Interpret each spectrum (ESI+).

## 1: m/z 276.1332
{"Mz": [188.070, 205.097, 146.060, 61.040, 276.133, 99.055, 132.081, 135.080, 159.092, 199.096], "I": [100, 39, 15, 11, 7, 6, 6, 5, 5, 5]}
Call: [M+H]+ of C14H17N3O3; probably Alanyl-tryptophan, CC(N)C(=O)NC(Cc1c[nH]c2ccccc12)C(=O)O or a near isomer. Likely class: Carboxylic acids and derivatives. It comes off at 107 s.
Possible structures for C14H17N3O3 [M+H]+ (probability): 0.71 Alanyl-tryptophan, CC(N)C(=O)NC(Cc1c[nH]c2ccccc12)C(=O)O; 0.29 none of these
Peak formulas, by exact mass: 276.133 C14H18N3O3+ precursor; 205.097 C11H13N2O2+ (C3H5NO lost); 188.070 C11H10NO2+ (C3H8N2O lost); 159.092 C10H11N2+; 146.060 C9H8NO+; 135.080 C9H11O+; 132.081 C9H10N+; 99.055 C4H7N2O+

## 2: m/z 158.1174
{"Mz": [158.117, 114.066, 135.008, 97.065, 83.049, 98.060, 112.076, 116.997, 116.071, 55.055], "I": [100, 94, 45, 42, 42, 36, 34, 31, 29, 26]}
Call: Ion formula C8H16NO2+; adduct and structure open. It comes off at 109 s.
Peak formulas, by exact mass: 158.117 C8H16NO2+ precursor; 112.076 C6H10NO+ (C2H6O lost); 98.060 C5H8NO+ (C3H8O lost); 97.065 C6H9O+ (C2H7NO lost); 83.049 C5H7O+ (C3H9NO lost); 55.055 C4H7+

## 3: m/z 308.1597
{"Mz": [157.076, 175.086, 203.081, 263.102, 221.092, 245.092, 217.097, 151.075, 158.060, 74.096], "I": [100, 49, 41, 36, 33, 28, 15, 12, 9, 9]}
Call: Losses from the precursor: C2H7N to 263.102, C3H9NO2 to 217.097. Formula candidates: C15H22N3O4+ 0.55. If right, neutral C15H21N3O4, [M+H]+. Assuming C15H22N3O4+: fragment formulas: 263.102 C13H15N2O4+, 245.092 C13H13N2O3+, 221.092 C11H13N2O3+, 217.097 C12H13N2O2+, 203.081 C11H11N2O2+, 175.086 C10H11N2O+, 158.060 C10H8NO+, 157.076 C10H9N2+, 151.075 C9H11O2+, 74.096 C4H12N+. It comes off at 113 s.

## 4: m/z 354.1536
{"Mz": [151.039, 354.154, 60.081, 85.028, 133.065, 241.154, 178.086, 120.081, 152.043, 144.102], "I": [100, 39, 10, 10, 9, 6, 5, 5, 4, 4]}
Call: Ion C17H24NO7+, likely [M+H]+ of C17H23NO7; structure open. It comes off at 110 s.
Possible structures for C17H23NO7 [M+H]+ (probability): 0.19 COc1cc(C(=O)CC(=O)OC(CC(=O)[O-])C[N+](C)(C)C)ccc1O (in silico); 0.81 none of these
Peak formulas, by exact mass: 354.154 C17H24NO7+ precursor; 178.086 C10H12NO2+; 151.039 C8H7O3+; 133.065 C9H9O+; 120.081 C8H10N+; 85.028 C4H5O2+; 60.081 C3H10N+

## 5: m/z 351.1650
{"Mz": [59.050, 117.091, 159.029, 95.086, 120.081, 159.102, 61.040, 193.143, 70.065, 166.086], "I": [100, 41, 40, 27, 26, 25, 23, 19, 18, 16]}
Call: Low-mass fragments fit 166.086 C9H12NO2+, 159.102 C8H15O3+, 159.029 C6H7O5+, 120.081 C8H10N+, 117.091 C6H13O2+, 95.086 C7H11+, 70.065 C4H8N+, 59.050 C3H7O+. It comes off at 110 s.

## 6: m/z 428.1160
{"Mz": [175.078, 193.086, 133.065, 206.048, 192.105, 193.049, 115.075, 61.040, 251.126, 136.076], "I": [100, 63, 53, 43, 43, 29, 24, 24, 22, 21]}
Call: Best ion formula, uncertain: C16H23NNaO11+. This ion alone may not settle the call. It comes off at 110 s.

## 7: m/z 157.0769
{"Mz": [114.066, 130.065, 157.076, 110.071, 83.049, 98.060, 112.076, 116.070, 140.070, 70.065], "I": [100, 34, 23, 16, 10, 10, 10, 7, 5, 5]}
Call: Losses from the precursor: HCN to 130.065. Low-mass fragments fit 130.065 C9H8N+. It comes off at 117 s.

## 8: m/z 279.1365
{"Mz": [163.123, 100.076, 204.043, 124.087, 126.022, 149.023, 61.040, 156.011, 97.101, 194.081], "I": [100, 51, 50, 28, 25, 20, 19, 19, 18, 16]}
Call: Low-mass fragments fit 163.123 C10H15N2+, 124.087 C6H10N3+, 100.076 C5H10NO+, 97.101 C7H13+. It comes off at 108 s.

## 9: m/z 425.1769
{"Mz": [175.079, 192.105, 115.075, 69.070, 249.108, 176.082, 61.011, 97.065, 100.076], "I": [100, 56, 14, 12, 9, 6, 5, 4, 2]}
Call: Best ion formula, uncertain: C19H30NaO9+. This ion alone may not settle the call. Much of the strong signal is not assigned to this ion. It comes off at 111 s.

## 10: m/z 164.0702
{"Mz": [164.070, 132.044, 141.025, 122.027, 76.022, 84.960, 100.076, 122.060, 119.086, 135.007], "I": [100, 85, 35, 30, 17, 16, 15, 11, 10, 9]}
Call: Best ion formula, uncertain: C9H10NO2+. It comes off at 110 s.

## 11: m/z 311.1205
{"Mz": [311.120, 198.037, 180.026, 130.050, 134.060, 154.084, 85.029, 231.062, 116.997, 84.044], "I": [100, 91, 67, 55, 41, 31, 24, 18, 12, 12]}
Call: Ion C12H20N2NaO6+, likely [M+Na]+ of C12H20N2O6; structure open. It comes off at 117 s.
Peak formulas, by exact mass: 311.120 C12H20N2NaO6+ precursor; 198.037 C6H9NNaO5+; 180.026 C6H7NNaO4+; 154.084 C6H13NNaO2+; 134.060 C8H8NO+; 130.050 C5H8NO3+; 85.029 C4H5O2+; 84.044 C4H6NO+

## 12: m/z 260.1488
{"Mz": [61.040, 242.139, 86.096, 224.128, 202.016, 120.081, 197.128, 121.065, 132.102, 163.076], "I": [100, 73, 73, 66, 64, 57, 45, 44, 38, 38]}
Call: Best ion formula, uncertain: C12H22NO5+. A better scan would help confirm this. It comes off at 118 s.
Peak formulas, by exact mass: 242.139 C12H20NO4+ (H2O lost); 224.128 C12H18NO3+ (2 H2O lost); 163.076 C10H11O2+ (C2H11NO3 lost); 132.102 C6H14NO2+; 121.065 C8H9O+; 120.081 C8H10N+; 86.096 C5H12N+

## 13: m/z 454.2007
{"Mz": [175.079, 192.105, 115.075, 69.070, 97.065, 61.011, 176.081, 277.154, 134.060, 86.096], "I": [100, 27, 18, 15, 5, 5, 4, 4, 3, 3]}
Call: Low-mass fragments fit 115.075 C6H11O2+, 97.065 C6H9O+, 69.070 C5H9+. Formula candidates: C21H32N3O6S+ 0.29. It comes off at 112 s.

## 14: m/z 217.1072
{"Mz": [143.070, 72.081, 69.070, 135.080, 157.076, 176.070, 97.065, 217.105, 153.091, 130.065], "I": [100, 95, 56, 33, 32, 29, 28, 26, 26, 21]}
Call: Losses from the precursor: CH2O2 + H2O to 153.091. Low-mass fragments fit 157.076 C10H9N2+, 143.070 C7H11O3+, 130.065 C9H8N+, 97.065 C6H9O+, 72.081 C4H10N+, 69.070 C5H9+. It comes off at 114 s.

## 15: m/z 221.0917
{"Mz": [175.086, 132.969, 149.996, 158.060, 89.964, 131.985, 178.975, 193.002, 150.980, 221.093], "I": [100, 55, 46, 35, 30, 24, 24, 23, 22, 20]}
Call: Ion C11H13N2O3+, likely [M+H]+ of C11H12N2O3; structure open. Much of the strong signal is not assigned to this ion. It comes off at 115 s.

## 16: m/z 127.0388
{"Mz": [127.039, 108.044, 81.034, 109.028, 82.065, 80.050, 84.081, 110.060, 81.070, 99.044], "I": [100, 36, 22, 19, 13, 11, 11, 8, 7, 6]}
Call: Losses from the precursor: H2O to 109.028, CO to 99.044, CH2O2 to 81.034. Low-mass fragments fit 109.028 C6H5O2+, 99.044 C5H7O2+, 81.034 C5H5O+. It comes off at 114 s.

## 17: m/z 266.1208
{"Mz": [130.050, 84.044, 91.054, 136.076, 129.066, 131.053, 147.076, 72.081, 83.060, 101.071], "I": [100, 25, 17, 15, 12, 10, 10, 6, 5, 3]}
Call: [M+H]+ of C13H16N2O4, probably Phenylacetylglutamine, NC(=O)CCC(NC(=O)Cc1ccccc1)C(=O)O. The selected precursor is its M+1 isotope peak. It comes off at 110 s.

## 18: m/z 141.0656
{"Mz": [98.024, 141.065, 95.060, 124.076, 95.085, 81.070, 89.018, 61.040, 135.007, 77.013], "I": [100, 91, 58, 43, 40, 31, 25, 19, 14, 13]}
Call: Ion C6H9N2O2+, likely [M+H]+ of C6H8N2O2; structure open. It comes off at 108 s.
Peak formulas, by exact mass: 141.065 C6H9N2O2+ precursor; 98.024 C4H4NO2+ (C2H5N lost); 95.060 C5H7N2+ (CH2O2 lost); 77.013 C4HN2+ (C2H8O2 lost)

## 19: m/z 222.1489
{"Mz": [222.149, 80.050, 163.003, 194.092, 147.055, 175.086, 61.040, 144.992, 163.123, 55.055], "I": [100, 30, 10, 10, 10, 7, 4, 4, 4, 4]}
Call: [M]+ of C13H20NO2, probably 8-pyridin-1-ium-1-yloctanoic acid, O=C(O)CCCCCCC[n+]1ccccc1. It comes off at 109 s.

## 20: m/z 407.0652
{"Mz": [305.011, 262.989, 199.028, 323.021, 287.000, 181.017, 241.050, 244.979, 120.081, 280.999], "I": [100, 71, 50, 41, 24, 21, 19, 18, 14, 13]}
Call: Low-mass fragments fit 120.081 C8H10N+. It comes off at 108 s.

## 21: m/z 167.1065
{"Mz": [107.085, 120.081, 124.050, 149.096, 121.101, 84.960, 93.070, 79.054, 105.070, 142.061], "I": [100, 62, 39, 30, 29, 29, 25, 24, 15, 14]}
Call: Losses from the precursor: H2O to 149.096, CH2O2 to 121.101, C2H4O2 to 107.085. Low-mass fragments fit 149.096 C10H13O+, 124.050 C5H6N3O+, 121.101 C9H13+, 120.081 C8H10N+, 107.085 C8H11+, 105.070 C8H9+, 93.070 C7H9+, 79.054 C6H7+. It comes off at 118 s.

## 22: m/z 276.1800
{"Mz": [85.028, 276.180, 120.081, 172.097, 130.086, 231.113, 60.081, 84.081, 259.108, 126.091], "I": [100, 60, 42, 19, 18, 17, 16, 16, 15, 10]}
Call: Best ion formula, uncertain: C13H26NO5+. It comes off at 119 s.
Peak formulas, by exact mass: 276.180 C13H26NO5+ precursor; 172.097 C8H14NO3+; 130.086 C6H12NO2+; 126.091 C7H12NO+; 120.081 C8H10N+; 85.028 C4H5O2+; 84.081 C5H10N+; 60.081 C3H10N+

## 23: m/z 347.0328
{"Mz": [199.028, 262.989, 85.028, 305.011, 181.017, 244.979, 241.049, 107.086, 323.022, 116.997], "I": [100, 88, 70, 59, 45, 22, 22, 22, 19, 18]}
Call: Low-mass fragments fit 107.086 C8H11+, 85.028 C4H5O2+. It comes off at 109 s.

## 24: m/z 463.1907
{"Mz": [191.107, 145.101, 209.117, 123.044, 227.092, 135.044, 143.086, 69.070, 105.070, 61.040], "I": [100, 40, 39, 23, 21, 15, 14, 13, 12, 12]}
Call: Formula candidates: C19H31N2O11+ 0.55. If right, neutral C19H30N2O11, [M+H]+. Assuming C19H31N2O11+: fragment formulas: 227.092 C11H15O5+, 209.117 C12H17O3+, 191.107 C12H15O2+, 145.101 C11H13+, 143.086 C11H11+, 135.044 C8H7O2+, 123.044 C7H7O2+, 105.070 C8H9+, 69.070 C5H9+. It comes off at 113 s.

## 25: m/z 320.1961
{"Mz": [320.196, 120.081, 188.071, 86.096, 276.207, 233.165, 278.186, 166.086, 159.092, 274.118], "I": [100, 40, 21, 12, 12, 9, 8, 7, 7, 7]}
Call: Losses from the precursor: C2H2O to 278.186, CO2 to 276.207. Formula candidates: C17H26N3O3+ 0.67. If right, neutral C17H25N3O3, [M+H]+. Assuming C17H26N3O3+: main product ions: 278.186 C15H24N3O2+, 276.207 C16H26N3O+, 233.165 C14H21N2O+, 188.071 C11H10NO2+, 166.086 C9H12NO2+, 159.092 C10H11N2+, 120.081 C8H10N+, 86.096 C5H12N+. It comes off at 112 s.

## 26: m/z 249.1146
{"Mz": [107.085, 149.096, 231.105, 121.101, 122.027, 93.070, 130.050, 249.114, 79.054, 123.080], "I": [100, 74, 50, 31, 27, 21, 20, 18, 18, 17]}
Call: Losses from the precursor: H2O to 231.105. Low-mass fragments fit 121.101 C9H13+, 107.085 C8H11+, 93.070 C7H9+, 79.054 C6H7+. It comes off at 117 s.

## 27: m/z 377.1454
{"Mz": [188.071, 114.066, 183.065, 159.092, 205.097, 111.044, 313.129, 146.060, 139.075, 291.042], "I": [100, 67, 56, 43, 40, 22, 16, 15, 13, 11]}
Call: [M+H]+ of C17H20N4O6; probably NC(CC(=O)O)C(=O)NCC(=O)NC(Cc1c[nH]c2ccccc12)C(=O)O or a near isomer. It comes off at 116 s.
Possible structures for C17H20N4O6 [M+H]+ (probability): 0.74 NC(CC(=O)O)C(=O)NCC(=O)NC(Cc1c[nH]c2ccccc12)C(=O)O; 0.03 NCC(=O)NC(CC(=O)O)C(=O)NC(Cc1c[nH]c2ccccc12)C(=O)O; 0.23 none of these
Peak formulas, by exact mass: 313.129 C16H17N4O3+ (CH2O2 + H2O lost); 205.097 C11H13N2O2+; 188.071 C11H10NO2+; 183.065 C9H11O4+; 159.092 C10H11N2+; 146.060 C9H8NO+; 139.075 C8H11O2+; 114.066 C4H8N3O+; 111.044 C6H7O2+

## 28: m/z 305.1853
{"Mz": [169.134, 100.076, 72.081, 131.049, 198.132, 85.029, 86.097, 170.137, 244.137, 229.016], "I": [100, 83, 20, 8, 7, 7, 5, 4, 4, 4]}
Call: Best ion formula, uncertain: C17H25N2O3+. It comes off at 116 s.
Peak formulas, by exact mass: 169.134 C9H17N2O+; 131.049 C9H7O+; 100.076 C5H10NO+; 86.097 C5H12N+; 85.029 C4H5O2+; 72.081 C4H10N+

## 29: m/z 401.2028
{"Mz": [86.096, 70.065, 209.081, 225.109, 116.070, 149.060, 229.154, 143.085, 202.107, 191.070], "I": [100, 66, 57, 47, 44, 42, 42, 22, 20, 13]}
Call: Ion C17H29N4O7+, likely [M+H]+ of C17H28N4O7; structure open. It comes off at 117 s.
Peak formulas, by exact mass: 229.154 C11H21N2O3+; 225.109 C7H17N2O6+; 209.081 C11H13O4+; 202.107 C9H16NO4+; 191.070 C11H11O3+; 149.060 C9H9O2+; 143.085 C11H11+; 116.070 C5H10NO2+; 86.096 C5H12N+; 70.065 C4H8N+

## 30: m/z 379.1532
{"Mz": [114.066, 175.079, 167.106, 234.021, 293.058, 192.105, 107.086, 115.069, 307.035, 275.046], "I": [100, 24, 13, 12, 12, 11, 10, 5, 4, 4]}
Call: Low-mass fragments fit 114.066 C4H8N3O+, 107.086 C8H11+. It comes off at 107 s.

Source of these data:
Sample origin: Homo sapiens
Acquired on: Q Exactive
Method: C18 RP-UHPLC, positive mode, Q Exactive
Material: urine
Clinical group: no diabetes, overweight
Title: IIN - Seed Urine Data
Tags: Urine, Diabetes, Human
